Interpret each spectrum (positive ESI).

{"id": 1, "chargeState": "1+", "pepmass": 895.7356, "Mz": [277.2155, 81.0700, 67.0546, 95.0855, 93.0699, 107.0856, 179.1431, 151.1119, 69.0702, 121.1012, 109.1014, 135.1168, 79.0544, 83.0857, 105.0700, 161.1328, 133.1013, 95.0492, 147.1170, 97.1012, 149.1325, 615.4993, 71.0857, 55.0548, 91.0543, 99.0804, 119.0856, 57.0705], "intensity": [100, 73, 60, 60, 50, 47, 47, 43, 37, 36, 35, 32, 30, 26, 24, 23, 23, 22, 20, 18, 18, 18, 17, 17, 17, 16, 15, 15], "assignment": ["C18H29O2+", "C6H9+", "C5H7+", "C7H11+", "C7H9+", "C8H11+", "C12H19O+", "C10H15O+", "C5H9+", "C9H13+", "C8H13+", "C10H15+", "C6H7+", "C6H11+", "C8H9+", "C12H17+", "C10H13+", "C6H7O+", "C11H15+", "C7H13+", "C11H17+", "C39H67O5+", "C5H11+", "C4H7+", "C7H7+", "C6H11O+", "C9H11+", "C4H9+"]}
Best ion formula, uncertain: C55H100NaO7+. Retention time: 3.8 min.

{"id": 2, "chargeState": "1+", "pepmass": 165.1133, "Mz": [165.1137, 115.9640, 83.0606, 124.0868, 148.0869, 116.9717, 133.9746, 125.0715, 125.0822, 123.0916, 59.0608, 66.0344, 109.0842, 124.0503, 107.0607], "intensity": [100, 71, 70, 70, 52, 19, 14, 11, 11, 5, 3, 3, 3, 2, 2], "assignment": ["C8H13N4+ (precursor)", "", "C4H7N2+", "C6H10N3+", "C8H10N3+", "", "", "", "C5H9N4+", "C7H11N2+", "C2H7N2+", "C4H4N+", "", "", ""]}
Best ion formula, uncertain: C8H13N4+. Retention time: 3.8 min.

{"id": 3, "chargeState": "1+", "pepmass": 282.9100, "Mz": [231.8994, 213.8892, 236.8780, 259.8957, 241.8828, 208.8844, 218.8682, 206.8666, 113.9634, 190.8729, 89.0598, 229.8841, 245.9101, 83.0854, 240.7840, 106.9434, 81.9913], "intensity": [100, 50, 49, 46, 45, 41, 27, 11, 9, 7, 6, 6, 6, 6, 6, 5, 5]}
Likely inorganic or metal-containing ion. Retention time: 3.0 min.

{"id": 4, "chargeState": "1+", "pepmass": 906.7725, "Mz": [95.0855, 81.0700, 67.0546, 83.0857, 57.0703, 69.0701, 93.0699, 71.0858, 121.1010, 109.1012, 135.1165, 97.1012, 107.0856, 577.5182, 79.0543, 277.2154, 313.2726, 123.1168, 133.1008, 55.0547, 91.0543, 149.1327, 125.0963, 85.1013, 105.0698, 159.1160, 111.1166, 261.2205], "intensity": [100, 97, 64, 61, 60, 59, 57, 55, 51, 48, 45, 37, 33, 33, 32, 30, 29, 27, 24, 23, 22, 22, 21, 13, 12, 12, 11, 11], "assignment": ["C7H11+", "C6H9+", "C5H7+", "C6H11+", "C4H9+", "C5H9+", "C7H9+", "C5H11+", "C9H13+", "C8H13+", "C10H15+", "C7H13+", "C8H11+", "C37H69O4+", "C6H7+", "C18H29O2+", "C19H37O3+", "C9H15+", "C10H13+", "C4H7+", "C7H7+", "C11H17+", "C8H13O+", "C6H13+", "C8H9+", "C12H15+", "C8H15+", "C18H29O+"]}
Best ion formula, uncertain: C55H104NO8+. Retention time: 4.2 min.

{"id": 5, "chargeState": "1+", "pepmass": 740.6396, "Mz": [467.3729, 109.1012, 67.0545, 95.0855, 57.0702, 81.0699, 173.1171, 71.0858, 83.0855, 85.1012, 551.5037, 468.3739, 155.1058, 123.1162, 486.9578, 97.1008, 545.8285, 211.1310, 223.2481, 130.8618, 83.0724], "intensity": [100, 74, 41, 27, 24, 21, 19, 17, 16, 10, 10, 7, 6, 6, 5, 5, 5, 4, 4, 4, 4], "assignment": ["C28H51O5+", "C8H13+", "C5H7+", "C7H11+", "C4H9+", "C6H9+", "C9H17O3+", "C5H11+", "C6H11+", "C6H13+", "C35H67O4+", "", "C9H15O2+", "C9H15+", "", "C7H13+", "", "", "", "", ""]}
Best ion formula, uncertain: C44H86NO7+. Retention time: 3.9 min.

{"id": 6, "chargeState": "1+", "pepmass": 853.7255, "Mz": [95.0855, 81.0700, 67.0546, 57.0703, 71.0858, 69.0701, 83.0856, 109.1012, 97.1013, 85.1013, 121.1013, 55.0547, 853.7183, 597.4833, 123.1164, 135.1167, 93.0699, 575.5067, 111.1170, 79.0543, 107.0853, 615.9808, 295.7824, 281.8324, 149.1329, 163.1478, 134.0781, 265.2525], "intensity": [100, 88, 61, 58, 58, 53, 47, 42, 42, 35, 27, 26, 25, 25, 23, 20, 20, 20, 10, 9, 8, 6, 5, 5, 5, 5, 5, 5], "assignment": ["C7H11+", "C6H9+", "C5H7+", "C4H9+", "C5H11+", "C5H9+", "C6H11+", "C8H13+", "C7H13+", "C6H13+", "C9H13+", "C4H7+", "C53H98NaO6+ (precursor)", "C37H66NaO4+", "C9H15+", "C10H15+", "C7H9+", "", "C8H15+", "C6H7+", "C8H11+", "", "", "", "C11H17+", "C12H19+", "", "C18H33O+"]}
Likely formula C53H98O6 ([M+Na]+, ion C53H98NaO6+). Likely class: Glycerolipids. Retention time: 4.8 min.

{"id": 7, "chargeState": "1+", "pepmass": 834.7173, "Mz": [95.0855, 81.0700, 109.1011, 549.4828, 67.0545, 83.0856, 141.0909, 121.1013, 71.0858, 135.1167, 69.0703, 57.0704, 93.0699, 97.1012, 123.1169, 107.0857, 277.2163, 561.4493, 563.4691, 79.0545, 99.0805, 151.1121, 205.1960, 521.4577, 589.4857, 85.1011, 251.2002, 564.4738], "intensity": [100, 96, 58, 56, 50, 47, 46, 44, 44, 41, 37, 37, 35, 32, 30, 29, 28, 28, 27, 24, 16, 14, 12, 12, 11, 11, 9, 8], "assignment": ["C7H11+", "C6H9+", "C8H13+", "", "C5H7+", "C6H11+", "C8H13O2+", "C9H13+", "C5H11+", "C10H15+", "C5H9+", "C4H9+", "C7H9+", "C7H13+", "C9H15+", "C8H11+", "C18H29O2+", "C35H61O5+", "C35H63O5+", "C6H7+", "C6H11O+", "C10H15O+", "C15H25+", "C33H61O4+", "C37H65O5+", "C6H13+", "C16H27O2+", ""]}
Best ion formula, uncertain: C51H96NO7+. Retention time: 3.2 min.

{"id": 8, "chargeState": "1+", "pepmass": 917.7186, "Mz": [317.2084, 67.0546, 95.0855, 81.0700, 79.0544, 109.1012, 93.0699, 179.1434, 107.0854, 135.1172, 83.0857, 586.3531, 123.1165, 689.8704, 211.0733, 831.6906, 482.4254, 473.8667, 101.9814, 69.0701], "intensity": [100, 32, 31, 30, 11, 11, 10, 8, 7, 7, 7, 6, 6, 5, 5, 5, 5, 5, 5, 5], "assignment": ["C18H30NaO3+", "C5H7+", "C7H11+", "C6H9+", "C6H7+", "C8H13+", "C7H9+", "C12H19O+", "C8H11+", "C10H15+", "C6H11+", "", "C9H15+", "", "C12H12NaO2+", "", "", "", "", "C5H9+"]}
Likely formula C57H98O7 ([M+Na]+, ion C57H98NaO7+). Retention time: 3.8 min.

{"id": 9, "chargeState": "1+", "pepmass": 177.1134, "Mz": [177.1139, 136.0871, 135.0916, 119.0495, 154.0712, 114.8723, 104.9777, 70.0796], "intensity": [100, 21, 8, 6, 5, 5, 4, 4], "assignment": ["C9H13N4+ (precursor)", "C7H10N3+", "C8H11N2+", "", "", "", "", ""]}
Best ion formula, uncertain: C9H13N4+. Retention time: 4.4 min.

{"id": 10, "chargeState": "1+", "pepmass": 895.7366, "Mz": [277.2159, 179.1430, 81.0700, 95.0855, 93.0699, 71.0858, 67.0546, 135.1166, 99.0804, 121.1012, 79.0544, 107.0855, 83.0858, 109.1013, 69.0702, 161.1322, 151.1115, 91.0541, 133.1009, 105.0701, 149.1325, 147.1167, 601.5185, 615.4965, 97.1012, 351.2520, 119.0855, 55.0547], "intensity": [100, 81, 70, 61, 53, 52, 48, 45, 41, 41, 39, 36, 34, 33, 32, 28, 27, 24, 22, 21, 20, 20, 18, 18, 18, 17, 17, 16], "assignment": ["C18H29O2+", "C12H19O+", "C6H9+", "C7H11+", "C7H9+", "C5H11+", "C5H7+", "C10H15+", "C6H11O+", "C9H13+", "C6H7+", "C8H11+", "C6H11+", "C8H13+", "C5H9+", "C12H17+", "C10H15O+", "C7H7+", "C10H13+", "C8H9+", "C11H17+", "C11H15+", "", "", "C7H13+", "", "C9H11+", "C4H7+"]}
Best ion formula, uncertain: C55H100NaO7+. Retention time: 3.2 min.

{"id": 11, "chargeState": "1+", "pepmass": 860.7336, "Mz": [95.0855, 277.2159, 81.0701, 67.0545, 109.1012, 121.1011, 69.0703, 93.0699, 135.1168, 107.0854, 151.1123, 57.0704, 83.0857, 71.0859, 589.4874, 141.0912, 123.1170, 79.0543, 55.0548, 97.1013, 147.1172, 161.1326, 149.1327, 575.5024, 125.0964, 95.0493, 587.4663, 549.4861], "intensity": [100, 91, 84, 59, 55, 46, 43, 42, 41, 35, 35, 34, 32, 30, 29, 29, 26, 24, 24, 23, 22, 20, 20, 19, 16, 16, 15, 14], "assignment": ["C7H11+", "C18H29O2+", "C6H9+", "C5H7+", "C8H13+", "C9H13+", "C5H9+", "C7H9+", "C10H15+", "C8H11+", "C10H15O+", "C4H9+", "C6H11+", "C5H11+", "", "C8H13O2+", "C9H15+", "C6H7+", "C4H7+", "C7H13+", "C11H15+", "C12H17+", "C11H17+", "C37H67O4+", "C8H13O+", "C6H7O+", "C37H63O5+", "C35H65O4+"]}
Best ion formula, uncertain: C53H98NO7+. Retention time: 3.2 min.

{"id": 12, "chargeState": "1+", "pepmass": 911.7301, "Mz": [335.2187, 95.0855, 81.0700, 67.0546, 109.1012, 69.0702, 83.0857, 57.0704, 71.0856, 93.0699, 97.1011, 317.2090, 333.2027, 79.0544, 55.0548, 247.1303, 334.2081, 85.1013, 253.0689, 121.1013, 135.1166, 487.3755, 107.0852, 181.0469, 599.5013, 125.0959, 449.2892, 195.0996], "intensity": [100, 83, 72, 62, 61, 58, 55, 53, 42, 39, 39, 38, 34, 28, 26, 25, 24, 23, 23, 22, 20, 19, 16, 11, 10, 10, 10, 10], "assignment": ["C18H32NaO4+", "C7H11+", "C6H9+", "C5H7+", "C8H13+", "C5H9+", "C6H11+", "C4H9+", "C5H11+", "C7H9+", "C7H13+", "C18H30NaO3+", "C18H30NaO4+", "C6H7+", "C4H7+", "C13H20NaO3+", "", "C6H13+", "C10H14NaO6+", "C9H13+", "C10H15+", "C29H52NaO4+", "C8H11+", "C7H10NaO4+", "", "C8H13O+", "", "C9H16NaO3+"]}
Best ion formula, uncertain: C55H100NaO8+. Another ion of the same compound would help confirm this. Retention time: 4.2 min.

{"id": 13, "chargeState": "1+", "pepmass": 879.7415, "Mz": [81.0700, 95.0855, 67.0545, 57.0703, 71.0857, 69.0701, 83.0856, 109.1010, 97.1012, 135.1168, 121.1011, 125.0961, 123.1168, 79.0543, 107.0855, 93.0696, 55.0547, 275.2006, 85.1013, 597.4843, 133.1012, 293.2112, 105.0697, 91.0544, 551.5015, 119.0857, 782.6107, 55.0183], "intensity": [100, 84, 75, 54, 54, 51, 51, 50, 42, 38, 33, 26, 25, 25, 25, 24, 14, 14, 14, 14, 11, 10, 10, 9, 9, 7, 7, 7], "assignment": ["C6H9+", "C7H11+", "C5H7+", "C4H9+", "C5H11+", "C5H9+", "C6H11+", "C8H13+", "C7H13+", "C10H15+", "C9H13+", "C8H13O+", "C9H15+", "C6H7+", "C8H11+", "C7H9+", "C4H7+", "C18H27O2+", "C6H13+", "C37H66NaO4+", "C10H13+", "C18H29O3+", "C8H9+", "C7H7+", "", "C9H11+", "", "C3H3O+"]}
Likely formula C55H100O6 ([M+Na]+, ion C55H100NaO6+). Likely class: Glycerolipids. Retention time: 4.3 min.

{"id": 14, "chargeState": "1+", "pepmass": 880.7581, "Mz": [95.0856, 81.0700, 57.0703, 71.0858, 67.0545, 109.1012, 83.0857, 85.1013, 93.0699, 107.0855, 277.2154, 69.0703, 79.0544, 123.1166, 261.2209, 313.2739, 551.5029, 151.1116, 97.1014, 135.1169, 125.0961, 149.1326, 121.1012, 91.0544, 133.1012, 55.0548, 105.0701, 243.2105], "intensity": [100, 98, 71, 71, 60, 56, 52, 49, 46, 42, 37, 34, 32, 26, 25, 25, 25, 24, 23, 23, 22, 22, 21, 21, 19, 18, 17, 16], "assignment": ["C7H11+", "C6H9+", "C4H9+", "C5H11+", "C5H7+", "C8H13+", "C6H11+", "C6H13+", "C7H9+", "C8H11+", "C18H29O2+", "C5H9+", "C6H7+", "C9H15+", "C18H29O+", "C19H37O3+", "C35H67O4+", "C10H15O+", "C7H13+", "C10H15+", "C8H13O+", "C11H17+", "C9H13+", "C7H7+", "C10H13+", "C4H7+", "C8H9+", "C18H27+"]}
Best ion formula, uncertain: C53H102NO8+. Retention time: 3.8 min.

{"id": 15, "chargeState": "1+", "pepmass": 879.7414, "Mz": [95.0855, 81.0700, 67.0546, 57.0703, 69.0702, 109.1014, 83.0857, 97.1012, 121.1013, 71.0857, 135.1164, 93.0699, 55.0547, 85.1013, 107.0854, 79.0545, 275.2000, 123.1170, 125.0958, 551.5005, 601.5231, 133.1014, 111.1170, 149.1326, 119.0860, 137.1325, 105.0701, 297.8268], "intensity": [100, 87, 50, 46, 41, 40, 35, 31, 31, 31, 29, 26, 21, 20, 18, 18, 16, 16, 14, 7, 7, 7, 6, 6, 5, 5, 5, 5], "assignment": ["C7H11+", "C6H9+", "C5H7+", "C4H9+", "C5H9+", "C8H13+", "C6H11+", "C7H13+", "C9H13+", "C5H11+", "C10H15+", "C7H9+", "C4H7+", "C6H13+", "C8H11+", "C6H7+", "C18H27O2+", "C9H15+", "C8H13O+", "", "", "C10H13+", "C8H15+", "C11H17+", "C9H11+", "C10H17+", "C8H9+", ""]}
Likely formula C55H100O6 ([M+Na]+, ion C55H100NaO6+). Likely class: Glycerolipids. Retention time: 4.8 min.

{"id": 16, "chargeState": "1+", "pepmass": 886.7500, "Mz": [277.2162, 81.0700, 95.0856, 67.0546, 93.0699, 135.1168, 69.0703, 179.1430, 109.1014, 83.0857, 293.2115, 121.1014, 57.0704, 71.0858, 107.0856, 149.1329, 151.1118, 55.0547, 79.0546, 575.5028, 133.1012, 105.0700, 123.1167, 275.2013, 147.1169, 97.1012, 161.1323, 99.0804], "intensity": [100, 77, 75, 58, 46, 45, 38, 36, 36, 34, 33, 32, 30, 29, 29, 25, 25, 21, 21, 21, 20, 19, 18, 12, 12, 11, 11, 11], "assignment": ["C18H29O2+", "C6H9+", "C7H11+", "C5H7+", "C7H9+", "C10H15+", "C5H9+", "C12H19O+", "C8H13+", "C6H11+", "C18H29O3+", "C9H13+", "C4H9+", "C5H11+", "C8H11+", "C11H17+", "C10H15O+", "C4H7+", "C6H7+", "C37H67O4+", "C10H13+", "C8H9+", "C9H15+", "C18H27O2+", "C11H15+", "C7H13+", "C12H17+", "C6H11O+"]}
Likely formula C55H96O7 ([M+NH4]+, ion C55H100NO7+). Likely class: Glycerolipids. Retention time: 3.2 min.

{"id": 17, "chargeState": "1+", "pepmass": 935.7300, "Mz": [333.2028, 95.0856, 81.0700, 69.0701, 67.0546, 135.1168, 83.0858, 57.0704, 71.0859, 93.0699, 55.0548, 97.1013, 109.1013, 107.0859, 79.0544, 277.2154, 151.1117, 99.0807, 121.1012, 74.0968, 653.4695, 563.7726, 125.0965, 133.1008, 409.0596, 563.6740, 552.1254, 123.1172], "intensity": [100, 59, 54, 48, 37, 33, 31, 30, 29, 28, 27, 25, 25, 23, 22, 22, 20, 12, 8, 8, 8, 7, 7, 6, 6, 6, 6, 6], "assignment": ["C18H30NaO4+", "C7H11+", "C6H9+", "C5H9+", "C5H7+", "C10H15+", "C6H11+", "C4H9+", "C5H11+", "C7H9+", "C4H7+", "C7H13+", "C8H13+", "C8H11+", "C6H7+", "C18H29O2+", "C10H15O+", "C6H11O+", "C9H13+", "", "", "", "C8H13O+", "C10H13+", "", "", "", "C9H15+"]}
Likely formula C57H100O8 ([M+Na]+, ion C57H100NaO8+). Likely class: Glycerolipids. Retention time: 3.7 min.

{"id": 18, "chargeState": "1+", "pepmass": 843.7100, "Mz": [277.2156, 81.0700, 95.0856, 93.0699, 67.0545, 69.0702, 151.1118, 109.1011, 121.1012, 57.0703, 107.0853, 135.1168, 71.0858, 83.0856, 161.1328, 79.0543, 95.0492, 133.1012, 147.1165, 549.4869, 587.4673, 105.0698, 97.1012, 91.0542, 149.1322, 55.0546, 81.0337, 123.1168], "intensity": [100, 54, 49, 42, 42, 42, 41, 31, 28, 26, 26, 25, 25, 24, 23, 21, 20, 20, 19, 18, 17, 17, 15, 15, 14, 14, 14, 13], "assignment": ["C18H29O2+", "C6H9+", "C7H11+", "C7H9+", "C5H7+", "C5H9+", "C10H15O+", "C8H13+", "C9H13+", "C4H9+", "C8H11+", "C10H15+", "C5H11+", "C6H11+", "C12H17+", "C6H7+", "C6H7O+", "C10H13+", "C11H15+", "C35H65O4+", "C37H63O5+", "C8H9+", "C7H13+", "C7H7+", "C11H17+", "C4H7+", "C5H5O+", "C9H15+"]}
Best ion formula, uncertain: C53H95O7+. Another ion of the same compound would help confirm this. Retention time: 3.7 min.

{"id": 19, "chargeState": "1+", "pepmass": 930.7800, "Mz": [125.0961, 81.0701, 95.0856, 69.0702, 275.2002, 55.0547, 55.0184, 83.0856, 67.0546, 109.1013, 293.2104, 97.1012, 121.1010, 603.5389, 135.1168, 93.0700, 339.2890, 177.1276, 79.0545, 133.1012, 631.4918, 57.0704, 105.0699, 119.0858, 107.0856, 257.1906, 91.0542, 149.1326], "intensity": [100, 80, 70, 51, 51, 48, 47, 46, 40, 40, 35, 33, 32, 27, 26, 24, 23, 22, 21, 21, 18, 18, 17, 17, 17, 15, 10, 10], "assignment": ["C8H13O+", "C6H9+", "C7H11+", "C5H9+", "C18H27O2+", "C4H7+", "C3H3O+", "C6H11+", "C5H7+", "C8H13+", "C18H29O3+", "C7H13+", "C9H13+", "", "C10H15+", "C7H9+", "C21H39O3+", "C12H17O+", "C6H7+", "C10H13+", "C39H67O6+", "C4H9+", "C8H9+", "C9H11+", "C8H11+", "C18H25O+", "C7H7+", "C11H17+"]}
Likely formula C57H100O8 ([M+NH4]+, ion C57H104NO8+). This scan alone may not settle the call. Retention time: 3.8 min.

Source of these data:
Mass spectrometer: Q Exactive
Run details: run type: blank
Study: ABX 3D Mouse Plates 22-28
Repository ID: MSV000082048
